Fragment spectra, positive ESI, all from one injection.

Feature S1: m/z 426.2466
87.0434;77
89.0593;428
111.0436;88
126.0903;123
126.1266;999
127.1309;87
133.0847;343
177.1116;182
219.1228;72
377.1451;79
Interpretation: By mass alone: 126.1266 C8H16N+, 89.0593 C4H9O2+, 87.0434 C4H7O2+. Often a marker: 89.0593 (polyethylene glycol unit); isomers are possible. No confident formula. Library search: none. tR 3.4 min.

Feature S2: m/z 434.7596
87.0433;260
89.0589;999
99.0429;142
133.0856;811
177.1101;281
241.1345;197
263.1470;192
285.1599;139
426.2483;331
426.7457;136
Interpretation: By mass alone: 89.0589 C4H9O2+, 87.0433 C4H7O2+. Often a marker: 89.0589 (polyethylene glycol unit); isomers are possible. No confident formula. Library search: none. tR 3.4 min.

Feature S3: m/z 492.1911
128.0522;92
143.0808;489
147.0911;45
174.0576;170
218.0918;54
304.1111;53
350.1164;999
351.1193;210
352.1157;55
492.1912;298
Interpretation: Likely CCN1CCN(C(=O)NC(C(=O)NCC2NC(C(=O)O)C(C)(C)S2)c2ccccc2)C(=O)C1=O (C22H29N5O6S, [M+H]+). Class: Carboxylic acids and derivatives. Confidence 0.77. tR 3.4 min.
Peak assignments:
  492.1912 C22H30N5O6S+ precursor
  352.1157 C20H18NO5+
  350.1164 C16H20N3O4S+ (piece *C(=O)NC(C(=O)NCC1NC(C(=O)O)C(C)(C)S1)c1ccccc1)
  304.1111 C15H18N3O2S+
  218.0918 C11H12N3O2+
  174.0576 C7H12NO2S+ (piece *CC1NC(C(=O)O)C(C)(C)S1)
  147.0911 C9H11N2+
  143.0808 C6H11N2O2+ (piece *N1CCN(CC)C(=O)C1=O)
  128.0522 C6H10NS+
Candidates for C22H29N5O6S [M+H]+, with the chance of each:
  CCN1CCN(C(=O)NC(C(=O)NCC2NC(C(=O)O)C(C)(C)S2)c2ccccc2)C(=O)C1=O: 77%
  none of these: 23%

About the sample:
Organism: Homo sapiens
MS platform: maXis
Study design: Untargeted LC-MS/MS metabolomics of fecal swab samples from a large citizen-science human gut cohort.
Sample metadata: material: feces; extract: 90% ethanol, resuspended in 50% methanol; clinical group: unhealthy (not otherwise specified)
Project: AmericanGut3K dataset
MassIVE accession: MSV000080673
